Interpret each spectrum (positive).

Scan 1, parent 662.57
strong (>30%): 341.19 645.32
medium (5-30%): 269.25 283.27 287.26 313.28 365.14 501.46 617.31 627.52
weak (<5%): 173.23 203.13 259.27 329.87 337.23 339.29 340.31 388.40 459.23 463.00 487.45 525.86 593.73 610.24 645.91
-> Ion formula probably C41H76NO5+. Observed at 16.2 min.

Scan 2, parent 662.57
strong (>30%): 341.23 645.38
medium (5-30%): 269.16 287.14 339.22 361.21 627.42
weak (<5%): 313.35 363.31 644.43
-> Ion formula probably C41H76NO5+. A better scan would help confirm this. Observed at 17.3 min.

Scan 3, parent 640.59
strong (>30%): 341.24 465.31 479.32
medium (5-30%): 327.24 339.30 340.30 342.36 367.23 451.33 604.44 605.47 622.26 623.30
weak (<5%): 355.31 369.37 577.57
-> Ion formula probably C39H78NO5+. A better scan would help confirm this. Observed at 17.6 min.

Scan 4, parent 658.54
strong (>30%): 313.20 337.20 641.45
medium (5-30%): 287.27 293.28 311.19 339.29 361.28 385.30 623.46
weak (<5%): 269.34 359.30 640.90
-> Ion formula probably C41H72NO5+. Observed at 14.9 min.

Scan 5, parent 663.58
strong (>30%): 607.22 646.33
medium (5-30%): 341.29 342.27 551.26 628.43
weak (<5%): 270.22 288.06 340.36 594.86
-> Ion formula probably C41H76NO5+. The selected precursor is its M+1 isotope peak. Observed at 17.4 min.

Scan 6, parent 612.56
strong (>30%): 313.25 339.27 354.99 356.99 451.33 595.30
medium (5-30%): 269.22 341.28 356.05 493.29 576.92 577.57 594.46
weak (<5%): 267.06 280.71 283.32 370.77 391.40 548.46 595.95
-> Ion formula probably C37H74NO5+. A better scan would help confirm this. Observed at 17.2 min.

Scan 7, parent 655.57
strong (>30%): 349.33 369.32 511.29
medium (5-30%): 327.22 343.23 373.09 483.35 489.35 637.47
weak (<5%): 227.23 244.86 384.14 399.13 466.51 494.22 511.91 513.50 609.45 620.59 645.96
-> Ion formula probably C39H76NO6+. The selected precursor is its M+1 isotope peak. Observed at 16.5 min.

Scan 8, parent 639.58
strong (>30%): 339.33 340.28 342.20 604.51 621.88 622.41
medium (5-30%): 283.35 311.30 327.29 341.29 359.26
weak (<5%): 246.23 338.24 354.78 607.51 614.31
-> Ion formula probably C39H76NO5+. The selected precursor is its M+1 isotope peak. Observed at 17.6 min.

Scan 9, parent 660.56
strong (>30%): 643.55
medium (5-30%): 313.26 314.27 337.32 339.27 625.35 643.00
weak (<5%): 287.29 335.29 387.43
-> Ion formula probably C41H74NO5+. A better scan would help confirm this. Observed at 15.9 min.

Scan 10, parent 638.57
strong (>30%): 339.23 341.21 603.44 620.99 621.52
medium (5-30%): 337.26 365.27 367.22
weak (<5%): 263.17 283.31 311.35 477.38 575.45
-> Ion formula probably C39H76NO5+. A better scan would help confirm this. Observed at 17.3 min.

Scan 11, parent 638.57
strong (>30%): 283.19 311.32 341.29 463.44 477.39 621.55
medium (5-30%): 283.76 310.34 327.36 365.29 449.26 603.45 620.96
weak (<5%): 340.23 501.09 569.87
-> Ion formula probably C39H76NO5+. A better scan would help confirm this. Observed at 16.0 min.

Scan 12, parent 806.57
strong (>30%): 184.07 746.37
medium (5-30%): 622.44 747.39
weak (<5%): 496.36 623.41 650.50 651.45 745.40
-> Ion formula probably C46H81NO8P+. A better scan would help confirm this. Observed at 13.2 min.

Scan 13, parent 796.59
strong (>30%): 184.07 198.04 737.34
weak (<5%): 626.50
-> Ion formula probably C45H83NO8P+. Observed at 13.3 min.

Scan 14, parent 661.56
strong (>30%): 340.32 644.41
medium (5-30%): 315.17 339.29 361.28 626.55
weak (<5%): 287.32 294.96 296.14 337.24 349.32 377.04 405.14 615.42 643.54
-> Ion formula probably C41H74NO5+. The selected precursor is its M+1 isotope peak. Observed at 16.2 min.

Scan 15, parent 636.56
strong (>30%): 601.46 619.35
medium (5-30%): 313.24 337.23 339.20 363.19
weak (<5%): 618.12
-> Ion formula probably C39H74NO5+. A better scan would help confirm this. Observed at 16.0 min.

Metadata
Sample origin: Mus musculus
Instrument: LTQ-FT Thermo Scientific
Genotype: wild type
Treatment: fed normal chow diet
Material: hepatocyte lipid droplets
Method: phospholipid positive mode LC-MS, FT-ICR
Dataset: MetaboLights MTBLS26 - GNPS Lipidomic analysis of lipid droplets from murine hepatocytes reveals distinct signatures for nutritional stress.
Tags: murine
